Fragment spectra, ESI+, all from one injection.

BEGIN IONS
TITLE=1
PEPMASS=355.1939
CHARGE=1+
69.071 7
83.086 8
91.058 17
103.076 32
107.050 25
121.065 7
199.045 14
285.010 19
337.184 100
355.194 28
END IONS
Small ions: 107.050 C7H7O+, 103.076 C5H11O2+, 83.086 C6H11+, 69.071 C5H9+. No formula scored well. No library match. Elutes at 1.2 min.

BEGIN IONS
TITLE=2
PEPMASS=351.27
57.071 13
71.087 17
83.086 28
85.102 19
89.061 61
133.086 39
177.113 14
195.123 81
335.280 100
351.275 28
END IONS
Small ions: 89.061 C4H9O2+, 85.102 C6H13+, 83.086 C6H11+, 71.087 C5H11+, 57.071 C4H9+. Commonly read as 89.061 (polyethylene glycol unit), though other structures fit. No formula scored well. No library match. Elutes at 1.4 min.

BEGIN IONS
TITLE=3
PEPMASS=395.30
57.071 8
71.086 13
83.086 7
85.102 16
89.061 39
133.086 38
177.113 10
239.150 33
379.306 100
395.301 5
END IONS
Small ions: 89.061 C4H9O2+, 85.102 C6H13+, 83.086 C6H11+, 71.086 C5H11+, 57.071 C4H9+. Commonly read as 89.061 (polyethylene glycol unit), though other structures fit. No formula scored well. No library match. Elutes at 1.4 min.

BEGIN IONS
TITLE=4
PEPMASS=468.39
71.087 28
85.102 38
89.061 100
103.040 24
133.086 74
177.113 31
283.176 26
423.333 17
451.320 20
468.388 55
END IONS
Small ions: 103.040 C4H7O3+, 89.061 C4H9O2+, 85.102 C6H13+, 71.087 C5H11+. Commonly read as 89.061 (polyethylene glycol unit), though other structures fit. No formula scored well. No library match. Elutes at 1.4 min.

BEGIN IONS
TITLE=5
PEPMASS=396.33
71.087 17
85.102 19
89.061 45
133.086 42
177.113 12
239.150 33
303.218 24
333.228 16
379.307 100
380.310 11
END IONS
Small ions: 133.086 C6H13O3+, 89.061 C4H9O2+, 85.102 C6H13+, 71.087 C5H11+. Commonly read as 133.086 (polyethylene glycol unit), 89.061 (polyethylene glycol unit), though other structures fit. No formula scored well. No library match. Elutes at 1.6 min.

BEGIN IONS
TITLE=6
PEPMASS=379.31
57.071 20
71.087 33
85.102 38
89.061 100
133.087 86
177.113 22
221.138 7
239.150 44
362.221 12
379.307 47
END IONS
Small ions: 133.087 C6H13O3+, 89.061 C4H9O2+, 85.102 C6H13+, 71.087 C5H11+. Commonly read as 133.087 (polyethylene glycol unit), 89.061 (polyethylene glycol unit), though other structures fit. No formula scored well. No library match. Elutes at 1.7 min.

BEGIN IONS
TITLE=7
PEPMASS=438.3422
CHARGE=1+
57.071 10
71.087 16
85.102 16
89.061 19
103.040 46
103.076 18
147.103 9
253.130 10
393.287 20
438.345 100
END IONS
Small ions: 147.103 C7H15O3+, 103.076 C5H11O2+, 103.040 C4H7O3+, 89.061 C4H9O2+, 85.102 C6H13+, 71.087 C5H11+. Commonly read as 89.061 (polyethylene glycol unit), though other structures fit. No formula scored well. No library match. Elutes at 2.0 min.

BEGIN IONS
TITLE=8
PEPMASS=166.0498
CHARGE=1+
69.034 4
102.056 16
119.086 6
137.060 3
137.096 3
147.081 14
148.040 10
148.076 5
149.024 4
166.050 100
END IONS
Small ions: 102.056 C4H8NO2+, 69.034 C4H5O+. No formula scored well. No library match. Elutes at 2.4 min.

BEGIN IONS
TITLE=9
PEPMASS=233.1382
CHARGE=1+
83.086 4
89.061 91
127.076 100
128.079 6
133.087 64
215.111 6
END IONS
Small ions: 133.087 C6H13O3+, 89.061 C4H9O2+. Commonly read as 133.087 (polyethylene glycol unit), 89.061 (polyethylene glycol unit), though other structures fit. No formula scored well. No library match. Elutes at 2.4 min.

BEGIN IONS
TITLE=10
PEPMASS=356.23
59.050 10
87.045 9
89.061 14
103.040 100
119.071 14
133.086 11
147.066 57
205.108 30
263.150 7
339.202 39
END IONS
Small ions: 133.086 C6H13O3+, 119.071 C5H11O3+, 103.040 C4H7O3+, 89.061 C4H9O2+, 87.045 C4H7O2+, 59.050 C3H7O+. No formula scored well. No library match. Elutes at 2.5 min.

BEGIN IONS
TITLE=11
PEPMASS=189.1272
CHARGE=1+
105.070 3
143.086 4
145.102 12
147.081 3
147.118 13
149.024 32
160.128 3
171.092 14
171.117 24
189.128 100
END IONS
Small ions: 171.117 C13H15+, 147.118 C11H15+, 145.102 C11H13+, 143.086 C11H11+, 105.070 C8H9+. No formula scored well. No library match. Elutes at 2.6 min.

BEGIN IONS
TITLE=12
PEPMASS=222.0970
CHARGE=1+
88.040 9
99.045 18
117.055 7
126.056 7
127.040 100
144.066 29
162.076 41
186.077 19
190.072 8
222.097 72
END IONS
Small ions: 144.066 C6H10NO3+, 117.055 C5H9O3+, 99.045 C5H7O2+, 88.040 C3H6NO2+. No formula scored well. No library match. Elutes at 2.8 min.

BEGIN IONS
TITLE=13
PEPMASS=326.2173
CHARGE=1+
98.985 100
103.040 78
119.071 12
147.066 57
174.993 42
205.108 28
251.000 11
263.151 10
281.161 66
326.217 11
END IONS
Small ions: 119.071 C5H11O3+, 103.040 C4H7O3+. No formula scored well. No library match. Elutes at 2.8 min.

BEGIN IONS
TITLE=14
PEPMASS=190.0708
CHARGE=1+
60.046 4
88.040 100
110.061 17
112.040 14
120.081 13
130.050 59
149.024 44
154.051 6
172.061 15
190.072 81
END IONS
Small ions: 130.050 C5H8NO3+, 120.081 C8H10N+, 112.040 C5H6NO2+, 110.061 C6H8NO+, 88.040 C3H6NO2+. No formula scored well. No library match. Elutes at 2.9 min.

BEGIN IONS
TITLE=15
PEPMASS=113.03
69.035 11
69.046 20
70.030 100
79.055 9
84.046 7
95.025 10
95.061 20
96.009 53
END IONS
No formula scored well. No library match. Elutes at 3.0 min.

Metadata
Source: Caulobacter_sp
Acquired on: Q Exactive
Preparation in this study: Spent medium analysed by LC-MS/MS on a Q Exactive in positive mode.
Sample metadata: material: spent medium; treatment: bacterial isolate incubation in plant exudates; method: Q Exactive, positive mode, LC-MS/MS; strain: URHA0033
Project: Avena isolates exudates uptake
Repository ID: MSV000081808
